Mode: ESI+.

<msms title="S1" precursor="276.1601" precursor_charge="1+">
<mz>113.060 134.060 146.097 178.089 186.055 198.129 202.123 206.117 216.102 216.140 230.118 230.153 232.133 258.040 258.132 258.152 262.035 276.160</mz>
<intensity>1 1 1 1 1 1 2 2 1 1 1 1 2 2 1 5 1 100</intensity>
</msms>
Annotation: Tentative composition C16H22NO3+. Confidence 0.81. Retention time: 149 s.
Possible structures for C16H21NO3 [M+H]+ (probability): Annotine, CC12CC34C5CCCN3CC=CC4(O)C1CC5OC2=O, p=0.19; none of these, p=0.81
Fragment ions: 276.160: C16H22NO3+ (precursor); 232.133: C14H18NO2+; 230.153: C15H20NO+; 230.118: C14H16NO2+; 216.102: C13H14NO2+; 206.117: C12H16NO2+; 202.123: C13H16NO+; 198.129: C14H16N+; 146.097: C10H12N+; 134.060: C8H8NO+; 113.060: C6H9O2+

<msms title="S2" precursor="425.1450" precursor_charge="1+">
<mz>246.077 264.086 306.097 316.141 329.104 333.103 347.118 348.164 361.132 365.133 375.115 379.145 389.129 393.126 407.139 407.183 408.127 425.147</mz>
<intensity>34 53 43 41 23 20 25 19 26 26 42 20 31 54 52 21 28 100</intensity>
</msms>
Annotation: Tentative composition C20H25O10+. A better scan would help confirm this. Retention time: 168 s.

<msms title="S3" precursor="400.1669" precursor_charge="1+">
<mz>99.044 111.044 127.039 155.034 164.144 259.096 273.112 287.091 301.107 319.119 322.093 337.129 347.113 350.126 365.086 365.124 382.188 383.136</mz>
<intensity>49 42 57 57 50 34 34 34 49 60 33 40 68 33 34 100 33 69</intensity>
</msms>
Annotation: By mass alone: 164.144 C11H18N+, 127.039 C6H7O3+, 99.044 C5H7O2+. Retention time: 160 s.

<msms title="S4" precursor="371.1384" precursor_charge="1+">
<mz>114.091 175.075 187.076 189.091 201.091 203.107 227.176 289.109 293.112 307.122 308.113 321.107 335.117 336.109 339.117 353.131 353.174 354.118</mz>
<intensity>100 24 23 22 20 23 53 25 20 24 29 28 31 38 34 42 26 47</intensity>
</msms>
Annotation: Precursor loses 2 H2O to 335.117, CH2O2 + H2O to 307.122. By mass alone: 114.091 C6H12NO+. Retention time: 154 s.

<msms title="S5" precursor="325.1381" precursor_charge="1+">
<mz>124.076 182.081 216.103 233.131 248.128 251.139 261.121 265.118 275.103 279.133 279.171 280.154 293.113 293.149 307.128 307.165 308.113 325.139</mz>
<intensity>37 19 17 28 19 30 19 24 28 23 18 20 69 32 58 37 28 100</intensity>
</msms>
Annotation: Tentative composition C15H21N2O6+. A better scan would help confirm this. Confidence 0.87. Retention time: 170 s.
Fragment ions: 325.139: C15H21N2O6+ (precursor); 308.113: C15H18NO6+; 307.128: C15H19N2O5+; 293.113: C14H17N2O5+; 279.133: C14H19N2O4+; 275.103: C14H15N2O4+; 265.118: C13H17N2O4+; 251.139: C13H19N2O3+; 248.128: C14H18NO3+; 216.103: C13H14NO2+; 182.081: C9H12NO3+; 124.076: C7H10NO+

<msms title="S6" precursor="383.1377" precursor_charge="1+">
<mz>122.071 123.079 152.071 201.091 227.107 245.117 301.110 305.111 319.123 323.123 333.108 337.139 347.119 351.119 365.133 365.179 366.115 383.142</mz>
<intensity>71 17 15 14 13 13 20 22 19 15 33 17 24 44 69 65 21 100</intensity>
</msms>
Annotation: Probably not a sample metabolite as such: calcium adduct ion, CaC12H29N3O6S+. A better scan would help confirm this. Confidence 0.61. Retention time: 150 s.

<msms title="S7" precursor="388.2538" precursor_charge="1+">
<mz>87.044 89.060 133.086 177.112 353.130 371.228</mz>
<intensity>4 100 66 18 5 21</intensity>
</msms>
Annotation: [M+NH4]+ of C16H34O9; best candidate, uncertain: Octaethylene glycol, OCCOCCOCCOCCOCCOCCOCCOCCO. Confidence 0.60. Retention time: 167 s.
Possible structures for C16H34O9 [M+NH4]+ (probability): Octaethylene glycol, OCCOCCOCCOCCOCCOCCOCCOCCO, p=0.60; none of these, p=0.40
Fragment ions: 371.228: C16H35O9+; 177.112: C8H17O4+; 133.086: C6H13O3+; 89.060: C4H9O2+; 87.044: C4H7O2+

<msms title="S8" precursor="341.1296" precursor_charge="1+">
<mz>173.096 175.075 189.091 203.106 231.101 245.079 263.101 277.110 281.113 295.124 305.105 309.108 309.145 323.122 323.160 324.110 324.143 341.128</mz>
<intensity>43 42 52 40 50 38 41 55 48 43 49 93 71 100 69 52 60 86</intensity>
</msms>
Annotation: Likely metal adduct ion. Confidence 0.56. Retention time: 166 s.

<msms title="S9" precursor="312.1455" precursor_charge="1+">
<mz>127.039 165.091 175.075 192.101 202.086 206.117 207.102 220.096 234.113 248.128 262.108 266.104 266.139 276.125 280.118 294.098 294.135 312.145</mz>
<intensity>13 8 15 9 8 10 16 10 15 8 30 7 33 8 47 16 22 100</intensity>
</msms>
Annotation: Ion C15H22NO6+, likely [M+H]+ of C15H21NO6; structure open. Confidence 0.77. Retention time: 169 s.
Fragment ions: 312.145: C15H22NO6+ (precursor); 294.135: C15H20NO5+; 280.118: C14H18NO5+; 266.139: C14H20NO4+; 262.108: C14H16NO4+; 248.128: C14H18NO3+; 234.113: C13H16NO3+; 220.096: C12H14NO3+; 207.102: C12H15O3+; 206.117: C12H16NO2+; 202.086: C12H12NO2+; 192.101: C11H14NO2+; 175.075: C11H11O2+; 165.091: C10H13O2+; 127.039: C6H7O3+

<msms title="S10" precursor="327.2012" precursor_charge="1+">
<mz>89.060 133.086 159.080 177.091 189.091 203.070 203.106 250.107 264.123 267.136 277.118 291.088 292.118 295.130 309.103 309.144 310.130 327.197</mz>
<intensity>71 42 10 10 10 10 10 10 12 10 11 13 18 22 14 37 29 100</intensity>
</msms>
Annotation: By mass alone: 133.086 C6H13O3+, 89.060 C4H9O2+. Commonly read as 133.086 (polyethylene glycol unit), 89.060 (polyethylene glycol unit), though other structures fit. Retention time: 159 s.

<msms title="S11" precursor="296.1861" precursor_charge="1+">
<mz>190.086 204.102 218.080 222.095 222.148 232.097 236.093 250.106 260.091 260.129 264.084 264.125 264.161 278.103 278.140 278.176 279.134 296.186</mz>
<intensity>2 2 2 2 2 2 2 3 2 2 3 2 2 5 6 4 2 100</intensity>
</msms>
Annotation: Tentative composition C16H26NO4+. Retention time: 156 s.

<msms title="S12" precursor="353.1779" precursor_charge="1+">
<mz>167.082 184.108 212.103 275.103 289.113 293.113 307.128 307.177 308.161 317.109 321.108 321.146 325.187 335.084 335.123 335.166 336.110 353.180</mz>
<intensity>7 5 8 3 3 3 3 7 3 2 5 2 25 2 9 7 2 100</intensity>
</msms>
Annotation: Probably not a sample metabolite as such: calcium adduct ion, CaC18H33O2S+. Confidence 0.61. Retention time: 147 s.

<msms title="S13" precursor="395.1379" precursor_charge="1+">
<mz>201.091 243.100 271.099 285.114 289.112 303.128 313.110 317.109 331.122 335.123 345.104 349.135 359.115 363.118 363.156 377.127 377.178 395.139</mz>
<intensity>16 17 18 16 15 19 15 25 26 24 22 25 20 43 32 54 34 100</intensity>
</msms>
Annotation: Probably not a sample metabolite as such: calcium adduct ion, CaC13H29N3O6S+. Confidence 0.57. Retention time: 172 s.

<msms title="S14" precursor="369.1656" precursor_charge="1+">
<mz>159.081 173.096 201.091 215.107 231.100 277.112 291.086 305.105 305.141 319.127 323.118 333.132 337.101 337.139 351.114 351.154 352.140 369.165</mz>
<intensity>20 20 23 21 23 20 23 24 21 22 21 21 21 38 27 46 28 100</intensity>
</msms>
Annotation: Tentative composition C17H25N2O7+. Confidence 0.83. Retention time: 174 s.
Fragment ions: 369.165: C17H25N2O7+ (precursor); 352.140: C17H22NO7+; 351.154: C17H23N2O6+; 337.139: C16H21N2O6+; 291.086: C15H15O6+; 231.100: C14H15O3+; 215.107: C14H15O2+; 201.091: C13H13O2+; 173.096: C12H13O+; 159.081: C11H11O+

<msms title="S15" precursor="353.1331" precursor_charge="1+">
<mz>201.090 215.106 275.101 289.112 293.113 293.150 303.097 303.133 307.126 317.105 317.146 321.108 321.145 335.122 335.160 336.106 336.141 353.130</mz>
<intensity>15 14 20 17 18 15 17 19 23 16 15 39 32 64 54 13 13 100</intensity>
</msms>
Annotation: Probably not a sample metabolite as such: calcium adduct ion, CaC16H26N2O2Cl+. Confidence 0.61. Retention time: 158 s.

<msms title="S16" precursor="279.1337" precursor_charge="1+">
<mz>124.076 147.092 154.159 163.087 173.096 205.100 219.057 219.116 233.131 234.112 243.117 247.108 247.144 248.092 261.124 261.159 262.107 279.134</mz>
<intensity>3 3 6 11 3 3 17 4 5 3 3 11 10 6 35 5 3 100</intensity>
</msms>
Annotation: Tentative composition C14H19N2O4+. This ion alone may not settle the call. Confidence 0.76. Retention time: 169 s.
Fragment ions: 279.134: C14H19N2O4+ (precursor); 262.107: C14H16NO4+; 261.124: C14H17N2O3+; 248.092: C13H14NO4+; 247.108: C13H15N2O3+; 234.112: C13H16NO3+; 173.096: C12H13O+; 163.087: C9H11N2O+; 147.092: C9H11N2+; 124.076: C7H10NO+

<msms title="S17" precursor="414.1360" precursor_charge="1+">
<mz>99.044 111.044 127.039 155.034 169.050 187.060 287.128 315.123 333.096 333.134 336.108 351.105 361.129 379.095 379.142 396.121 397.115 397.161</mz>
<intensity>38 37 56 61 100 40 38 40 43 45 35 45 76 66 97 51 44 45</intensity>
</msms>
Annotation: By mass alone: 155.034 C7H7O4+, 127.039 C6H7O3+, 111.044 C6H7O2+, 99.044 C5H7O2+. Retention time: 170 s.

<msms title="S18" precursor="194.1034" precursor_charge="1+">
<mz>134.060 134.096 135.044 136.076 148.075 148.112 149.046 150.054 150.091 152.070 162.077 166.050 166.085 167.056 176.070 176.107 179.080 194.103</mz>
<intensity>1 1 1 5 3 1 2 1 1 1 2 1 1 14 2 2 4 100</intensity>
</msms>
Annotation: Likely siloxane background ion. Confidence 0.95. Retention time: 162 s.

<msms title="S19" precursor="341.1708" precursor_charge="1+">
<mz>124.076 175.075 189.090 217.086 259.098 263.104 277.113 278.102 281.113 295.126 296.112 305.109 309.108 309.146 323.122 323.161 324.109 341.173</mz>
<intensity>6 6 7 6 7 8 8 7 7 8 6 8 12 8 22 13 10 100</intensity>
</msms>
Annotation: Tentative composition C16H25N2O6+. This ion alone may not settle the call. Confidence 0.80. Retention time: 152 s.
Fragment ions: 341.173: C16H25N2O6+ (precursor); 323.161: C16H23N2O5+; 309.146: C15H21N2O5+; 296.112: C14H18NO6+; 281.113: C13H17N2O5+; 278.102: C14H16NO5+; 263.104: C13H15N2O4+; 259.098: C15H15O4+; 217.086: C13H13O3+; 189.090: C12H13O2+; 175.075: C11H11O2+; 124.076: C7H10NO+

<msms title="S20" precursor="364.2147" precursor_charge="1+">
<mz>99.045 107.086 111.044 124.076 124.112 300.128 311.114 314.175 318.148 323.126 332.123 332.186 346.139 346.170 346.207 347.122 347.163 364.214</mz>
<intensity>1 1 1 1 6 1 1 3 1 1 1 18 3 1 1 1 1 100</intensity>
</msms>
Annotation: By mass alone: 124.112 C8H14N+, 124.076 C7H10NO+, 111.044 C6H7O2+, 107.086 C8H11+, 99.045 C5H7O2+. Retention time: 160 s.

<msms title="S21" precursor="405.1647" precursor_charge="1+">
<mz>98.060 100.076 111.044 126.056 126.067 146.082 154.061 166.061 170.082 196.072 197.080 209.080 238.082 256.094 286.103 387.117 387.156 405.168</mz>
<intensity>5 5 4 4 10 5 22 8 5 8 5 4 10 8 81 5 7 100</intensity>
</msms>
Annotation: By mass alone: 170.082 C8H12NO3+, 154.061 C6H8N3O2+, 146.082 C6H12NO3+, 126.056 C6H8NO2+, 111.044 C6H7O2+, 100.076 C5H10NO+, 98.060 C5H8NO+. Retention time: 149 s.

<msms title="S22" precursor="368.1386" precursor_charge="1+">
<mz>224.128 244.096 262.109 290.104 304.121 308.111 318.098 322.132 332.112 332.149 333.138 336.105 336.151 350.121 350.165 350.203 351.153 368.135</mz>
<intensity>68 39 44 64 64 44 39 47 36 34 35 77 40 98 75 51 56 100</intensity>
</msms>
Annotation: Precursor loses CH2O2 to 322.132. Retention time: 171 s.

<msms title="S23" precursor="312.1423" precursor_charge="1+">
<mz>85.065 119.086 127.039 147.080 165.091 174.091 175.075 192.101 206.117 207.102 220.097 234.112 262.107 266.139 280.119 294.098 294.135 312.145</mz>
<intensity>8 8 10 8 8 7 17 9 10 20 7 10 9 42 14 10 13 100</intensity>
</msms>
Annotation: Ion C15H22NO6+, likely [M+H]+ of C15H21NO6; structure open. Confidence 0.78. Retention time: 171 s.
Possible structures for C15H21NO6 [M+H]+ (probability): Domoic acid, CC(=CC=CC(C)C(=O)O)C1CNC(C(=O)O)C1CC(=O)O, p=0.16; none of these, p=0.84
Fragment ions: 312.145: C15H22NO6+ (precursor); 294.135: C15H20NO5+; 280.119: C14H18NO5+; 266.139: C14H20NO4+; 262.107: C14H16NO4+; 234.112: C13H16NO3+; 220.097: C12H14NO3+; 207.102: C12H15O3+; 206.117: C12H16NO2+; 192.101: C11H14NO2+; 175.075: C11H11O2+; 174.091: C11H12NO+; 165.091: C10H13O2+; 147.080: C10H11O+; 127.039: C6H7O3+; 119.086: C9H11+; 85.065: C5H9O+

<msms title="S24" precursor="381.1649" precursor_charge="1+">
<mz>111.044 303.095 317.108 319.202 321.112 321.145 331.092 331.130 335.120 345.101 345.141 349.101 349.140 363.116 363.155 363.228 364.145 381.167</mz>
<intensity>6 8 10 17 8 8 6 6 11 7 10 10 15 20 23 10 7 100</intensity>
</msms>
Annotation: Tentative composition C18H25N2O7+. A better scan would help confirm this. Retention time: 152 s.

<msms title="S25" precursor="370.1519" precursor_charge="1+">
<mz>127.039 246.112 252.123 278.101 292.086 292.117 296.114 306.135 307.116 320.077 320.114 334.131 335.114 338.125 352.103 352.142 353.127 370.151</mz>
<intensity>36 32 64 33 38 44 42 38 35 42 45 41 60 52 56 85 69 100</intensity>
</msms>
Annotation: Tentative composition C17H24NO8+. Confidence 0.89. Retention time: 169 s.
Fragment ions: 370.151: C17H24NO8+ (precursor); 338.125: C16H20NO7+; 335.114: C17H19O7+; 320.114: C16H18NO6+; 307.116: C16H19O6+; 306.135: C16H20NO5+; 296.114: C14H18NO6+; 292.117: C15H18NO5+; 278.101: C14H16NO5+; 252.123: C13H18NO4+; 246.112: C14H16NO3+; 127.039: C6H7O3+

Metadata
Source given for the study: environmental samples
Acquired on: Q Exactive
This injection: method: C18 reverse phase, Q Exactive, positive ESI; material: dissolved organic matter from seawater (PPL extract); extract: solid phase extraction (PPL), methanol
Dataset: Lab ETNP 2017 and 2018
